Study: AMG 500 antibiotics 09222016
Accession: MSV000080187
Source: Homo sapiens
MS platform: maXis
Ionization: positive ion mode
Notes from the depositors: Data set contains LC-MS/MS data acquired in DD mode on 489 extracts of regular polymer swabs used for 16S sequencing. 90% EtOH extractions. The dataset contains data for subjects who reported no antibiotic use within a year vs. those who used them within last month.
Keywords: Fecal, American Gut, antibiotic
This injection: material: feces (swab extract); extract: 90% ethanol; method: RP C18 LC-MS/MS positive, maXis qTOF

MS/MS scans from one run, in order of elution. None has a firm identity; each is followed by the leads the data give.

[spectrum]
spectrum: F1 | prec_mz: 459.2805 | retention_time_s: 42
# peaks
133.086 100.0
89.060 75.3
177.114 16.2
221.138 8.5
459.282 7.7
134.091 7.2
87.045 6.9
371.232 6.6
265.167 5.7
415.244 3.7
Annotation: [M+H]+ of C20H42O11, probably decaethylene glycol, OCCOCCOCCOCCOCCOCCOCCOCCOCCOCCO. Class: Organooxygen compounds. This scan alone may not settle the call.
Fragment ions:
- 459.282 precursor
- 221.138 C10H21O5+ (*CCOCCOCCOCCOCCO)
- 133.086 C6H13O3+ (*CCOCCOCCO)
- 89.060 C4H9O2+ (*CCOCCO)
- 87.045 C4H7O2+
Candidates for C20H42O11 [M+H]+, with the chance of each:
- decaethylene glycol, OCCOCCOCCOCCOCCOCCOCCOCCOCCOCCO (77%)
- other (23%)

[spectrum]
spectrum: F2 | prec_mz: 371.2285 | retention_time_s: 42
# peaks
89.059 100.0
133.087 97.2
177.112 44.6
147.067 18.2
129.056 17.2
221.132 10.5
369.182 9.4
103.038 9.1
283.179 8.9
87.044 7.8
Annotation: Composition C16H35O9+; not identified further. This scan alone may not settle the call.
Fragment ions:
- 177.112 C8H17O4+
- 133.087 C6H13O3+
- 103.038 C4H7O3+
- 89.059 C4H9O2+
- 87.044 C4H7O2+

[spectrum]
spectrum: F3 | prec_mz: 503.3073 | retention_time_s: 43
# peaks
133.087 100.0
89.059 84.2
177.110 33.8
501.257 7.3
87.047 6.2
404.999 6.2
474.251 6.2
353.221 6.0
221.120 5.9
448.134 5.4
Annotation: [M+H]+ of C22H46O12, probably undecaethylene glycol, OCCOCCOCCOCCOCCOCCOCCOCCOCCOCCOCCO. Class: Organooxygen compounds.
Fragment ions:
- 133.087 C6H13O3+ (*CCOCCOCCO)
- 89.059 C4H9O2+ (*CCOCCO)
Candidates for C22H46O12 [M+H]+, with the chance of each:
- undecaethylene glycol, OCCOCCOCCOCCOCCOCCOCCOCCOCCOCCOCCO (83%)
- other (17%)

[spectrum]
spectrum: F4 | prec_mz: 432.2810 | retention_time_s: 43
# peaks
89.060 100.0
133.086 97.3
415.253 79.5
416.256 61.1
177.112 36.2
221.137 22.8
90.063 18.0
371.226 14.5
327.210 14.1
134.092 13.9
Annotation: [M+NH4]+ of C18H38O10, probably Nonaethylene glycol, OCCOCCOCCOCCOCCOCCOCCOCCOCCO.
Fragment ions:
- 415.253 C18H39O10+ loss of NH3
- 371.226 C16H35O9+ (*OCCOCCOCCOCCOCCOCCOCCOCCO)
- 221.137 C10H21O5+ (*CCOCCOCCOCCOCCO)
- 177.112 C8H17O4+ (*CCOCCOCCOCCO)
- 133.086 C6H13O3+ (*CCOCCOCCO)
- 89.060 C4H9O2+ (*CCOCCO)
Candidates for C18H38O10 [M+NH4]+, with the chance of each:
- Nonaethylene glycol, OCCOCCOCCOCCOCCOCCOCCOCCOCCO (82%)
- other (18%)

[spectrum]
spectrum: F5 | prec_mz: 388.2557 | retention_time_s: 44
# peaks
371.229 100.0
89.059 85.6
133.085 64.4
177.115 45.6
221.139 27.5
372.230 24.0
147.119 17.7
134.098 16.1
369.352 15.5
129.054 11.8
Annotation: Ion formula probably C16H38NO9+. This scan alone may not settle the call.
Fragment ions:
- 371.229 C16H35O9+ loss of NH3
- 177.115 C11H15NO+•
- 133.085 C6H13O3+
- 129.054 C6H9O3+
- 89.059 C4H9O2+

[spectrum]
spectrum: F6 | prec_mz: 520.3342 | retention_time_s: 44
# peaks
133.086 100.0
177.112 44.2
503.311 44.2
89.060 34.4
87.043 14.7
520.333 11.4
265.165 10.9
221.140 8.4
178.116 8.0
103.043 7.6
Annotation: [M+NH4]+ of C22H46O12, probably undecaethylene glycol, OCCOCCOCCOCCOCCOCCOCCOCCOCCOCCOCCO. This scan alone may not settle the call.
Fragment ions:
- 520.333 precursor
- 265.165 C12H25O6+ (*CCOCCOCCOCCOCCOCCO)
- 221.140 C10H21O5+ (*CCOCCOCCOCCOCCO)
- 177.112 C8H17O4+ (*CCOCCOCCOCCO)
- 133.086 C6H13O3+ (*CCOCCOCCO)
- 89.060 C4H9O2+ (*CCOCCO)
- 87.043 C4H7O2+
Candidates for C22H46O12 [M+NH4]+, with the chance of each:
- undecaethylene glycol, OCCOCCOCCOCCOCCOCCOCCOCCOCCOCCOCCO (78%)
- other (22%)

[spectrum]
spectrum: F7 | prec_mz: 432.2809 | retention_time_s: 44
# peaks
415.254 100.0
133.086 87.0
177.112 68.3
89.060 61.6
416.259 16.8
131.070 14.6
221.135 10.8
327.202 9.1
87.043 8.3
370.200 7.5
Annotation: [M+NH4]+ of C18H38O10, probably Nonaethylene glycol, OCCOCCOCCOCCOCCOCCOCCOCCOCCO.
Fragment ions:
- 415.254 C18H39O10+ loss of NH3
- 327.202 C14H31O8+ (*OCCOCCOCCOCCOCCOCCOCCO)
- 177.112 C8H17O4+ (*CCOCCOCCOCCO)
- 133.086 C6H13O3+ (*CCOCCOCCO)
- 131.070 C6H11O3+
- 89.060 C4H9O2+ (*CCOCCO)
Candidates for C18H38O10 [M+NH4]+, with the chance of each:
- Nonaethylene glycol, OCCOCCOCCOCCOCCOCCOCCOCCOCCO (83%)
- other (17%)

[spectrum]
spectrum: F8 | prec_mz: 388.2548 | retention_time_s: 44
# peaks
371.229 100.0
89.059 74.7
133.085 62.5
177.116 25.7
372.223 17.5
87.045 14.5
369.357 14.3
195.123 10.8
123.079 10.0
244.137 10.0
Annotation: Ion formula probably C16H38NO9+.
Fragment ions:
- 372.223 C15H34NO9+ loss of CH4
- 371.229 C16H35O9+ loss of NH3
- 195.123 C8H19O5+
- 177.116 C11H15NO+•
- 89.059 C4H9O2+
- 87.045 C4H7O2+

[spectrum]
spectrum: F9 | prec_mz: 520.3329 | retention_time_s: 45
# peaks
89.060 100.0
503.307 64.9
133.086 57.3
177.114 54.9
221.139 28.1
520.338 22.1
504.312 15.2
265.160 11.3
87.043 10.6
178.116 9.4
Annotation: [M+NH4]+ of C22H46O12, probably undecaethylene glycol, OCCOCCOCCOCCOCCOCCOCCOCCOCCOCCOCCO. This scan alone may not settle the call.
Fragment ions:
- 520.338 precursor
- 503.307 C22H47O12+ loss of NH3
- 265.160 C19H21O+
- 221.139 C10H21O5+ (*CCOCCOCCOCCOCCO)
- 133.086 C6H13O3+ (*CCOCCOCCO)
- 89.060 C4H9O2+ (*CCOCCO)
Candidates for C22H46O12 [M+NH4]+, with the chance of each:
- undecaethylene glycol, OCCOCCOCCOCCOCCOCCOCCOCCOCCOCCOCCO (78%)
- other (22%)

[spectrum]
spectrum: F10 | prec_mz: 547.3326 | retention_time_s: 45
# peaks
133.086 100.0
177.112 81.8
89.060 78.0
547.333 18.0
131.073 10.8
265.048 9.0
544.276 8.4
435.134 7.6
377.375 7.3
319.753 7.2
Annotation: [M+H]+ of C24H50O13, probably dodecaethylene glycol, OCCOCCOCCOCCOCCOCCOCCOCCOCCOCCOCCOCCO. Class: Organooxygen compounds.
Fragment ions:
- 547.333 precursor
- 177.112 C8H17O4+ (*CCOCCOCCOCCO)
- 133.086 C6H13O3+ (*CCOCCOCCO)
- 89.060 C4H9O2+ (*CCOCCO)
Candidates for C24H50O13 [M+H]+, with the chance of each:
- dodecaethylene glycol, OCCOCCOCCOCCOCCOCCOCCOCCOCCOCCOCCOCCO (83%)
- other (17%)

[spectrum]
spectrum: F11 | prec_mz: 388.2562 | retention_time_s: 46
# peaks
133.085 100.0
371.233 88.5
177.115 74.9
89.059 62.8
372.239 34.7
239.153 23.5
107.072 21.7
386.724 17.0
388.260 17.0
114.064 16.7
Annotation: Ion formula probably C20H35N3NaO3+.
Fragment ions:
- 388.260 precursor
- 239.153 C14H20N2Na+
- 107.072 C7H9N+•

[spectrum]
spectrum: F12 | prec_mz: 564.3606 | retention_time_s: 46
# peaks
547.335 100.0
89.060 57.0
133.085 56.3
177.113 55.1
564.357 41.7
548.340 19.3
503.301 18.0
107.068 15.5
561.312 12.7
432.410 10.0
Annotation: [M+NH4]+ of C24H50O13, probably dodecaethylene glycol, OCCOCCOCCOCCOCCOCCOCCOCCOCCOCCOCCOCCO. Class: Organooxygen compounds.
Fragment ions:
- 564.357 precursor
- 547.335 C24H51O13+ loss of NH3
- 177.113 C8H17O4+ (*CCOCCOCCOCCO)
- 89.060 C4H9O2+ (*CCOCCO)
Candidates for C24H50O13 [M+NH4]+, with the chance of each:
- dodecaethylene glycol, OCCOCCOCCOCCOCCOCCOCCOCCOCCOCCOCCOCCO (83%)
- other (17%)

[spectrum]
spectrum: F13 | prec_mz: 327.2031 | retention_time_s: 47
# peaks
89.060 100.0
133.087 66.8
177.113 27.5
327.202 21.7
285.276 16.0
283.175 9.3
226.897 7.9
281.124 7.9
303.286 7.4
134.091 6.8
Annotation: heptaethylene glycol, OCCOCCOCCOCCOCCOCCOCCO; C14H30O8, [M+H]+. No standard was run. Class: Organooxygen compounds. This scan alone may not settle the call.
Fragment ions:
- 327.202 precursor
- 283.175 C12H27O7+ loss of C2H4O
- 177.113 C8H17O4+ (*CCOCCOCCOCCO)
- 89.060 C4H9O2+ (*CCOCCO)
Candidates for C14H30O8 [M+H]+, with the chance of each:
- heptaethylene glycol, OCCOCCOCCOCCOCCOCCOCCO (93%)
- other (7%)

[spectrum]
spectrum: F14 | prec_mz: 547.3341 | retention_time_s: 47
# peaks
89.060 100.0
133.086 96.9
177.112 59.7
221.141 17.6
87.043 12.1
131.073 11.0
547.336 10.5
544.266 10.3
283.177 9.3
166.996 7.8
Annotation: [M+H]+ of C24H50O13, probably dodecaethylene glycol, OCCOCCOCCOCCOCCOCCOCCOCCOCCOCCOCCOCCO. Class: Organooxygen compounds.
Fragment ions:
- 547.336 precursor
- 283.177 C12H27O7+ (*OCCOCCOCCOCCOCCOCCO)
- 177.112 C8H17O4+ (*CCOCCOCCOCCO)
- 133.086 C6H13O3+ (*CCOCCOCCO)
- 89.060 C4H9O2+ (*CCOCCO)
- 87.043 C4H7O2+
Candidates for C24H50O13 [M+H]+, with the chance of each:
- dodecaethylene glycol, OCCOCCOCCOCCOCCOCCOCCOCCOCCOCCOCCOCCO (83%)
- OCCOCCOCCOCCOCCOCCCCOCCOCCOCCOCCOCCOO (7%)
- other (10%)

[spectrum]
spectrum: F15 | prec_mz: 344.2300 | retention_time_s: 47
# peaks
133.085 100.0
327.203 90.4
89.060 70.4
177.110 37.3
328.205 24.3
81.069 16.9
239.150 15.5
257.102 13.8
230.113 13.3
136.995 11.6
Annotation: [M+NH4]+ of C14H30O8; best candidate, uncertain: heptaethylene glycol, OCCOCCOCCOCCOCCOCCOCCO. This scan alone may not settle the call.
Fragment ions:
- 327.203 C14H31O8+ loss of NH3
- 239.150 C10H23O6+
- 133.085 C6H13O3+
- 89.060 C4H9O2+
- 81.069 C6H9+
Candidates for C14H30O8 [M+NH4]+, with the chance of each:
- heptaethylene glycol, OCCOCCOCCOCCOCCOCCOCCO (54%)
- other (46%)

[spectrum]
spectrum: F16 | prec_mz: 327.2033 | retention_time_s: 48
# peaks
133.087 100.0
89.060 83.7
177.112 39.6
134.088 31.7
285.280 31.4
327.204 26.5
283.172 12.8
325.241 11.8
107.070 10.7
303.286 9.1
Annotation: heptaethylene glycol, OCCOCCOCCOCCOCCOCCOCCO; C14H30O8, [M+H]+. No standard was run. This scan alone may not settle the call.
Fragment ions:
- 327.204 precursor
- 177.112 C8H17O4+ (*CCOCCOCCOCCO)
- 133.087 C6H13O3+ (*CCOCCOCCO)
- 107.070 C4H11O3+ (*OCCOCCO)
- 89.060 C4H9O2+ (*CCOCCO)
Candidates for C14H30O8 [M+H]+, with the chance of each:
- heptaethylene glycol, OCCOCCOCCOCCOCCOCCOCCO (91%)
- other (9%)

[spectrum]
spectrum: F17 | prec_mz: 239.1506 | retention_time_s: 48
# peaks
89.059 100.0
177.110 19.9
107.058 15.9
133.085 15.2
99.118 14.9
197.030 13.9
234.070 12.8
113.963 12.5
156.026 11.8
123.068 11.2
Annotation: Ion formula probably C10H23O6+. This scan alone may not settle the call.

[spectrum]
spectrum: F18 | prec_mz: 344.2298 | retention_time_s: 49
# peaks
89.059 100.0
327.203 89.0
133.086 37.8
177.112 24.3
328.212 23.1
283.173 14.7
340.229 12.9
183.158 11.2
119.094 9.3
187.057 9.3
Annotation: [M+NH4]+ of C14H30O8, probably heptaethylene glycol, OCCOCCOCCOCCOCCOCCOCCO. This scan alone may not settle the call.
Fragment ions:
- 327.203 C14H31O8+ loss of NH3
- 283.173 C12H27O7+ (*OCCOCCOCCOCCOCCOCCO)
- 177.112 C8H17O4+ (*CCOCCOCCOCCO)
- 133.086 C6H13O3+ (*CCOCCOCCO)
- 89.059 C4H9O2+ (*CCOCCO)
Candidates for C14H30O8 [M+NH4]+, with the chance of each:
- heptaethylene glycol, OCCOCCOCCOCCOCCOCCOCCO (79%)
- other (21%)

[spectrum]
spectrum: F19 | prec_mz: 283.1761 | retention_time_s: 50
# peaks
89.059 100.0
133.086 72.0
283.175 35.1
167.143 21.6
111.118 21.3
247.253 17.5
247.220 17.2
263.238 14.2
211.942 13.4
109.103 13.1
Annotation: Ion formula probably C12H27O7+. May be an in-source fragment.

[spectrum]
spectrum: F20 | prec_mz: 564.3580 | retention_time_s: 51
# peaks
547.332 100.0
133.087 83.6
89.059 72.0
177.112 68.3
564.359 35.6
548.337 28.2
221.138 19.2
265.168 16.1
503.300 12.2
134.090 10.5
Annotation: [M+NH4]+ of C24H50O13, probably dodecaethylene glycol, OCCOCCOCCOCCOCCOCCOCCOCCOCCOCCOCCOCCO. This scan alone may not settle the call.
Fragment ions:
- 564.359 precursor
- 547.332 C24H51O13+ loss of NH3
- 265.168 C15H23NO3+•
- 221.138 C10H21O5+ (*CCOCCOCCOCCOCCO)
- 177.112 C8H17O4+ (*CCOCCOCCOCCO)
- 89.059 C4H9O2+ (*CCOCCO)
Candidates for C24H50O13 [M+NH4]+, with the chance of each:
- dodecaethylene glycol, OCCOCCOCCOCCOCCOCCOCCOCCOCCOCCOCCOCCO (78%)
- other (22%)

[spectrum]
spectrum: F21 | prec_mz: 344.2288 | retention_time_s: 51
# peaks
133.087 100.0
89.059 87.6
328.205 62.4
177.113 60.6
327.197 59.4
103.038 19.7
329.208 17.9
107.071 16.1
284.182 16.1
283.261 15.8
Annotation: [M+NH4]+ of C14H30O8; best candidate, uncertain: heptaethylene glycol, OCCOCCOCCOCCOCCOCCOCCO.

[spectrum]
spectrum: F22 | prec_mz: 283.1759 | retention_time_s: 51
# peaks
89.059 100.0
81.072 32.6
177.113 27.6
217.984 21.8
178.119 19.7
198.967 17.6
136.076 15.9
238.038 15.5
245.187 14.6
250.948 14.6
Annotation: Ion formula probably C12H27O7+. This scan alone may not settle the call. Some main peaks are unassigned, so the spectrum may be mixed.

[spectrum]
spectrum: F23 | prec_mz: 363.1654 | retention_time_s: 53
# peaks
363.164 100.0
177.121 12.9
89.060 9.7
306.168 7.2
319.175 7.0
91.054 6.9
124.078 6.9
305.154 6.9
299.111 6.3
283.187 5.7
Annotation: Mass differences fit CO2 to 319.175. Fragments with one fitting formula: 91.054 C7H7+, 89.060 C4H9O2+. Commonly read as 91.054 (benzyl or tropylium), 89.060 (polyethylene glycol unit), though other structures fit. Formula: undetermined. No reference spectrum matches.

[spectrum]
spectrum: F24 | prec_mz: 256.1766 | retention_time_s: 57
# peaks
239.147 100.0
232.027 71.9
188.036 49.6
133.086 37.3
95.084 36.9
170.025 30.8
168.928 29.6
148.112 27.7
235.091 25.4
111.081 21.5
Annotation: Fragments with one fitting formula: 148.112 C10H14N+. Formula: undetermined. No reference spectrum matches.

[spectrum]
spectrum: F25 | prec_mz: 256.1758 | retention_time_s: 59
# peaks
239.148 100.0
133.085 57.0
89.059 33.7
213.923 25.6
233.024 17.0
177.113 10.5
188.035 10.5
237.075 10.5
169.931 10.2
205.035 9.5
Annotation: Formula: undetermined. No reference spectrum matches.

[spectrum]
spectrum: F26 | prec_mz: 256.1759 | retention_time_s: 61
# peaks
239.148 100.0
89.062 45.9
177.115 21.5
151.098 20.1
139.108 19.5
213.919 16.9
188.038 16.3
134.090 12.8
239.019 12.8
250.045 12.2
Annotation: Mass differences fit NH3 to 239.148. Formula: undetermined. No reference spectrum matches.

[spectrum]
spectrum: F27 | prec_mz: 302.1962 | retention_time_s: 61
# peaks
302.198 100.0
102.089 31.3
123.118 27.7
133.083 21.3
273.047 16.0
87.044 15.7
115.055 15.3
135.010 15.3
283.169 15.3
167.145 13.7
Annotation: Fragments with one fitting formula: 123.118 C9H15+, 115.055 C9H7+, 87.044 C4H7O2+. Formula: undetermined. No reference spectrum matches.

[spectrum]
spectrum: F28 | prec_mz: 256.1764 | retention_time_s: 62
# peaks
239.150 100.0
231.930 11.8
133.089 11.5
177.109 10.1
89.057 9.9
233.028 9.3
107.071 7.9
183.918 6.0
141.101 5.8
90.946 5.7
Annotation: Mass differences fit NH3 to 239.150. Fragments with one fitting formula: 107.071 C4H11O3+. Formula: undetermined. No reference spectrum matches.

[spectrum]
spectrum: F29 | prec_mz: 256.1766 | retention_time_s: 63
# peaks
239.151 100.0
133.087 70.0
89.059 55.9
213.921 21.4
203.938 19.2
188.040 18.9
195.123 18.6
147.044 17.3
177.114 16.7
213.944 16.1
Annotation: Mass differences fit NH3 to 239.151. Formula: undetermined. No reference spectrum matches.

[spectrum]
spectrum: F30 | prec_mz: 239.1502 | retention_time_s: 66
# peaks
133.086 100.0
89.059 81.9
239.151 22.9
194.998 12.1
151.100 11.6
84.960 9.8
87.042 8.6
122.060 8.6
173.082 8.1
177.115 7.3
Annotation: Likely formula C10H22O6 ([M+H]+, ion C10H23O6+). This scan alone may not settle the call.
Fragment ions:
- 239.151 precursor
- 173.082 C8H13O4+ loss of C2H10O2
- 133.086 C6H13O3+
- 89.059 C4H9O2+
Candidates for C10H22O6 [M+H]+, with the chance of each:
- pentaethylene glycol, OCCOCCOCCOCCOCCO (36%)
- other (64%)

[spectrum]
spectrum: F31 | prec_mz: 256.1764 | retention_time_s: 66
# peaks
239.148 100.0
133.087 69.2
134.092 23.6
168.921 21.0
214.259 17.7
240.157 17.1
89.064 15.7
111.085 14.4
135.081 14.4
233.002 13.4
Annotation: Formula: undetermined. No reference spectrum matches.

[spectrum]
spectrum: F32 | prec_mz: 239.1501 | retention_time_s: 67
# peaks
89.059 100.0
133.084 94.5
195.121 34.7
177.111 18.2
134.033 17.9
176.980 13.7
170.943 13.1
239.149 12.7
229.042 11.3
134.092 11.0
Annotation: Composition C10H23O6+; not identified further. This scan alone may not settle the call.

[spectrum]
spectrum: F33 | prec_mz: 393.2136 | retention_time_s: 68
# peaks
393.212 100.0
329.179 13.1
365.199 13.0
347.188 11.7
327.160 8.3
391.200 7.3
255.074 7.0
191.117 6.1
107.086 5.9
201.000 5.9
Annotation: Fragments with one fitting formula: 107.086 C8H11+. Formula: undetermined. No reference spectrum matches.

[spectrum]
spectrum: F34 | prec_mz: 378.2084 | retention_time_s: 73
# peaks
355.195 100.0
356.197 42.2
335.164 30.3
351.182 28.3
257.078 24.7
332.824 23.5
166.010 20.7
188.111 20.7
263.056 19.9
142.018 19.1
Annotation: Formula: undetermined. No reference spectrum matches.
